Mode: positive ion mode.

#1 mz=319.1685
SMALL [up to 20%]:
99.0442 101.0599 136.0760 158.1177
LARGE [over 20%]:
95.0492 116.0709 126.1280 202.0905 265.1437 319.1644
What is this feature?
Small ions: 158.1177 C8H16NO2+, 126.1280 C8H16N+, 116.0709 C5H10NO2+, 101.0599 C5H9O2+, 99.0442 C5H7O2+, 95.0492 C6H7O+. No confident formula. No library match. It comes off at 152 s.

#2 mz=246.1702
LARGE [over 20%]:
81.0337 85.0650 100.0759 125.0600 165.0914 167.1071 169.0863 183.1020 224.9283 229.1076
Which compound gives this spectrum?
Tentative composition C12H24NO4+. It comes off at 100 s.
Fragment ions: 81.0337: C5H5O+; 85.0650: C5H9O+; 100.0759: C5H10NO+; 125.0600: C7H9O2+; 165.0914: C10H13O2+; 167.1071: C10H15O2+; 169.0863: C9H13O3+; 183.1020: C10H15O3+

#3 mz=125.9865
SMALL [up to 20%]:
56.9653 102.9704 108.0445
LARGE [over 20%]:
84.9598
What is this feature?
Likely calcium adduct ion: CaC3H4NO2+. It comes off at 99 s.

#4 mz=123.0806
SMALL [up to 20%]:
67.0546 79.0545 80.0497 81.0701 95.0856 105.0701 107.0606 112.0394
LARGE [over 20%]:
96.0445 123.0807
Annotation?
Composition C8H11O+; not identified further. It comes off at 108 s.

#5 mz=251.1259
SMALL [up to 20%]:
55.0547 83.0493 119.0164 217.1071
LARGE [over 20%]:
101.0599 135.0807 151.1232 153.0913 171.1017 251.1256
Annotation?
Small ions: 171.1017 C9H15O3+, 101.0599 C5H9O2+, 83.0493 C5H7O+, 55.0547 C4H7+. No confident formula. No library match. It comes off at 128 s.

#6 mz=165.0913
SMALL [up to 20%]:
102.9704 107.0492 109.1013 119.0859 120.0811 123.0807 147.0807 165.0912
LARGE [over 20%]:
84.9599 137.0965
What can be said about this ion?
Losses from the precursor: H2O to 147.0807, CO to 137.0965, C2H2O to 123.0807, CH2O2 to 119.0859. Small ions: 137.0965 C9H13O+, 123.0807 C8H11O+, 120.0811 C8H10N+, 119.0859 C9H11+, 109.1013 C8H13+, 107.0492 C7H7O+. No confident formula. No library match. It comes off at 114 s.

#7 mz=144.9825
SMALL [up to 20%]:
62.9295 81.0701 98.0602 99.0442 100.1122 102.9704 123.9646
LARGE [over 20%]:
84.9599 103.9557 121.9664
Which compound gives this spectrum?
Likely inorganic or metal-containing ion. This scan alone may not settle the call. It comes off at 109 s.

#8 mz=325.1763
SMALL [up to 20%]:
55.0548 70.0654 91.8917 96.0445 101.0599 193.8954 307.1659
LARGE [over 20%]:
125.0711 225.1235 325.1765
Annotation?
Tentative composition C16H25N2O5+. This scan alone may not settle the call. It comes off at 101 s.
Fragment ions: 55.0548: C4H7+; 70.0654: C4H8N+; 96.0445: C5H6NO+; 101.0599: C5H9O2+; 125.0711: C6H9N2O+; 225.1235: C11H17N2O3+; 307.1659: C16H23N2O4+; 325.1765: C16H25N2O5+ (precursor)

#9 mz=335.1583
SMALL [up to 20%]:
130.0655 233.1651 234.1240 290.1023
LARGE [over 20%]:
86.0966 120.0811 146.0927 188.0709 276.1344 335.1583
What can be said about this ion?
Tentative composition C15H24N2NaO5+. This ion alone may not settle the call. It comes off at 129 s.
Fragment ions: 86.0966: C5H12N+; 120.0811: C8H10N+; 130.0655: C9H8N+; 233.1651: C14H21N2O+; 276.1344: C14H21NaO4+•; 335.1583: C15H24N2NaO5+ (precursor)

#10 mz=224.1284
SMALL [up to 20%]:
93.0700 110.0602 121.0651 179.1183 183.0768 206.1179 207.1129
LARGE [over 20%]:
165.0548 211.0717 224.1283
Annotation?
Tentative composition C12H18NO3+. It comes off at 133 s.
Fragment ions: 93.0700: C7H9+; 110.0602: C6H8NO+; 121.0651: C8H9O+; 165.0548: C9H9O3+; 206.1179: C12H16NO2+; 224.1283: C12H18NO3+ (precursor)

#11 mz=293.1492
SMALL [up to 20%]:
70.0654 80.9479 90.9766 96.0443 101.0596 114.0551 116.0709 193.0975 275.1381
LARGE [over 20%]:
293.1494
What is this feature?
C15H21N2O4+; most likely C15H20N2O4 as [M+H]+. No structure assigned. This scan alone may not settle the call. It comes off at 106 s.
Fragment ions: 70.0654: C4H8N+; 96.0443: C5H6NO+; 101.0596: C5H9O2+; 114.0551: C5H8NO2+; 116.0709: C5H10NO2+; 193.0975: C10H13N2O2+; 293.1494: C15H21N2O4+ (precursor)

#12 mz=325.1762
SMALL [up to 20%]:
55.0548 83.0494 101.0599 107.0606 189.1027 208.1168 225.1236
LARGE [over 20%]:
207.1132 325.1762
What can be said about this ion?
Tentative composition C16H25N2O5+. This scan alone may not settle the call. It comes off at 129 s.
Fragment ions: 55.0548: C4H7+; 83.0494: C5H7O+; 101.0599: C5H9O2+; 107.0606: C6H7N2+; 189.1027: C11H13N2O+; 207.1132: C11H15N2O2+; 225.1236: C11H17N2O3+; 325.1762: C16H25N2O5+ (precursor)

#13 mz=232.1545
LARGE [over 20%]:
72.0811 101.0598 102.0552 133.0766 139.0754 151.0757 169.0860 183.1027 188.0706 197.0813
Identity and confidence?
Tentative composition C11H22NO4+. It comes off at 103 s.
Fragment ions: 101.0598: C5H9O2+; 139.0754: C8H11O2+; 151.0757: C9H11O2+; 169.0860: C9H13O3+; 183.1027: C10H15O3+

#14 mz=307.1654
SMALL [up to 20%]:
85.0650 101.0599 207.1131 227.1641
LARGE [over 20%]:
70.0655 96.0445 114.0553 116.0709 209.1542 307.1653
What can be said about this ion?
Tentative composition C16H23N2O4+. This ion alone may not settle the call. It comes off at 116 s.
Fragment ions: 70.0655: C4H8N+; 85.0650: C5H9O+; 96.0445: C5H6NO+; 101.0599: C5H9O2+; 114.0553: C5H8NO2+; 116.0709: C5H10NO2+; 207.1131: C11H15N2O2+; 209.1542: C13H21O2+; 307.1653: C16H23N2O4+ (precursor)

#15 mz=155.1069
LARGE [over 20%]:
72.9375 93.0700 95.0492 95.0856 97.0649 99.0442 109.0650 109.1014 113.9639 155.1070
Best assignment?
C9H15O2+; most likely C9H14O2 as [M+H]+. No structure assigned. It comes off at 107 s.
Possible structures for C9H14O2 [M+H]+ (probability): 4-methyloct-3-ene-2,7-dione, CC(=O)C=C(C)CCC(C)=O 6%; 3-methyloct-3-ene-2,7-dione, CC(=O)CCC=C(C)C(C)=O 6%; other 88%
Fragment ions: 93.0700: C7H9+; 95.0492: C6H7O+; 95.0856: C7H11+; 97.0649: C6H9O+; 99.0442: C5H7O2+; 109.0650: C7H9O+; 109.1014: C8H13+; 155.1070: C9H15O2+ (precursor)

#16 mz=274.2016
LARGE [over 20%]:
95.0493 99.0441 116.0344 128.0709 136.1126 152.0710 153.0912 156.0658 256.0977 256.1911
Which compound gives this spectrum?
Tentative composition C14H28NO4+. It comes off at 128 s.
Fragment ions: 95.0493: C6H7O+; 99.0441: C5H7O2+; 116.0344: C4H6NO3+; 128.0709: C6H10NO2+; 136.1126: C9H14N+; 256.1911: C14H26NO3+

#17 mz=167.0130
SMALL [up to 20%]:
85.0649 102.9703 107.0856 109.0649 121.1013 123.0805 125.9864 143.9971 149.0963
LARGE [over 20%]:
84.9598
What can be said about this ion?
Likely calcium adduct ion: CaC5H7N2O2+. It comes off at 100 s.

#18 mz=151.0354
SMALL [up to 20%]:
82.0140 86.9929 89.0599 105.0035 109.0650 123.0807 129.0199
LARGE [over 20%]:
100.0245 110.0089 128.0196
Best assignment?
Likely magnesium adduct ion: MgC5H7N2O2+. It comes off at 116 s.

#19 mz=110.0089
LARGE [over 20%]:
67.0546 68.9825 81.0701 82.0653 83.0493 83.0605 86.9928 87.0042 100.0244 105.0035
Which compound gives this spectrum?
Likely magnesium adduct ion: MgC3H4NO2+. It comes off at 111 s.

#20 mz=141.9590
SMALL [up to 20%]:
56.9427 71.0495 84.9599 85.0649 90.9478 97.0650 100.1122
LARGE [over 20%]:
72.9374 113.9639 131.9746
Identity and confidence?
Likely inorganic or metal-containing ion. It comes off at 146 s.

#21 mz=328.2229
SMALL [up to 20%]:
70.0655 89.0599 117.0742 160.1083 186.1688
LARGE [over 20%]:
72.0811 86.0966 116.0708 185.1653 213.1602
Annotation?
[M+H]+ of C16H29N3O4; a weak lead is Leu-Val-Pro, CC(C)CC(N)C(=O)NC(C(=O)N1CCCC1C(=O)O)C(C)C or something close to it. Class: Carboxylic acids and derivatives. It comes off at 120 s.
Possible structures for C16H29N3O4 [M+H]+ (probability): Ile-Val-Pro, CCC(C)C(N)C(=O)NC(C(=O)N1CCCC1C(=O)O)C(C)C 10%; Val-Ile-Pro, CCC(C)C(NC(=O)C(N)C(C)C)C(=O)N1CCCC1C(=O)O 8%; Leu-Val-Pro, CC(C)CC(N)C(=O)NC(C(=O)N1CCCC1C(=O)O)C(C)C 6%; Val-Leu-Pro, CC(C)CC(NC(=O)C(N)C(C)C)C(=O)N1CCCC1C(=O)O 4%; other 72%
Fragment ions: 70.0655: C4H8N+; 72.0811: C4H10N+; 86.0966: C5H12N+; 116.0708: C5H10NO2+; 160.1083: C6H14N3O2+; 185.1653: C10H21N2O+; 213.1602: C11H21N2O2+

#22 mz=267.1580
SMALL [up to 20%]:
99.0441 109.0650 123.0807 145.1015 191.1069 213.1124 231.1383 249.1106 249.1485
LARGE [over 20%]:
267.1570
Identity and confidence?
Losses from the precursor: H2O to 249.1485. Small ions: 145.1015 C11H13+, 123.0807 C8H11O+, 109.0650 C7H9O+, 99.0441 C5H7O2+. No confident formula. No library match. It comes off at 160 s.

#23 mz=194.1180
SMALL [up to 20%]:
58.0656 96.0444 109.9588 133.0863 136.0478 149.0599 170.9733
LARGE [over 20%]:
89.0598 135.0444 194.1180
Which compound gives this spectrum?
C11H16NO2+; most likely C11H15NO2 as [M+H]+. No structure assigned. It comes off at 108 s.
Fragment ions: 58.0656: C3H8N+; 96.0444: C5H6NO+; 135.0444: C8H7O2+; 149.0599: C9H9O2+; 194.1180: C11H16NO2+ (precursor)

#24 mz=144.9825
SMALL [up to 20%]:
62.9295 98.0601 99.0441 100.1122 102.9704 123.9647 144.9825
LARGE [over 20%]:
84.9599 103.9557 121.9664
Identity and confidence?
Likely inorganic or metal-containing ion. This scan alone may not settle the call. It comes off at 119 s.

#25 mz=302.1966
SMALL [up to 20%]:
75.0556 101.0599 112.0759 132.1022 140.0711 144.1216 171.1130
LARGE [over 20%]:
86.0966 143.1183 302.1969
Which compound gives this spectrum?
Composition C15H28NO5+; not identified further. This scan alone may not settle the call. It comes off at 153 s.

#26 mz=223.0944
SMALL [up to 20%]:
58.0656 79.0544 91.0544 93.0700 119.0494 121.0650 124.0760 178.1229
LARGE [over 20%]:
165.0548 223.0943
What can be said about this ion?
C10H16NaO4+; most likely C10H16O4 as [M+Na]+. No structure assigned. It comes off at 102 s.

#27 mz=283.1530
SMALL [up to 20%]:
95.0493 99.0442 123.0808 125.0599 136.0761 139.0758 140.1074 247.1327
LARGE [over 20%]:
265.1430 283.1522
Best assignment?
Losses from the precursor: H2O to 265.1430, 2 H2O to 247.1327. Small ions: 140.1074 C8H14NO+, 139.0758 C8H11O2+, 136.0761 C8H10NO+, 125.0599 C7H9O2+, 123.0808 C8H11O+, 99.0442 C5H7O2+, 95.0493 C6H7O+. No confident formula. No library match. It comes off at 155 s.

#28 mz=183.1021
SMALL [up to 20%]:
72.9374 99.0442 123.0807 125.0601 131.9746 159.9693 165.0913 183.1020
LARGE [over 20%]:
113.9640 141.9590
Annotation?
C10H15O3+; most likely C10H14O3 as [M+H]+. No structure assigned. Much of the strong signal is not assigned to this ion. It comes off at 123 s.

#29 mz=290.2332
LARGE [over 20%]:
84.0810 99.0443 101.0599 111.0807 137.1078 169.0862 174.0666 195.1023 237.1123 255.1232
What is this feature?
Tentative composition C15H32NO4+. This scan alone may not settle the call. Much of the strong signal is not assigned to this ion. It comes off at 154 s.

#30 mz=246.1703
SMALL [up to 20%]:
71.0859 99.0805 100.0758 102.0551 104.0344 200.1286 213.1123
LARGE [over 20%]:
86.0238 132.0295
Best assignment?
Tentative composition C12H24NO4+. It comes off at 121 s.
Fragment ions: 71.0859: C5H11+; 86.0238: C3H4NO2+; 99.0805: C6H11O+; 100.0758: C5H10NO+; 102.0551: C4H8NO2+; 104.0344: C3H6NO3+; 132.0295: C4H6NO4+; 200.1286: C10H18NO3+

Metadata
Organism or sample type: Homo sapiens
MS platform: Q Exactive
Study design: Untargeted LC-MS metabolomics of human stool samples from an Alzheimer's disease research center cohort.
Run details: material: stool
Dataset: U19 Stanford ADRC Samples
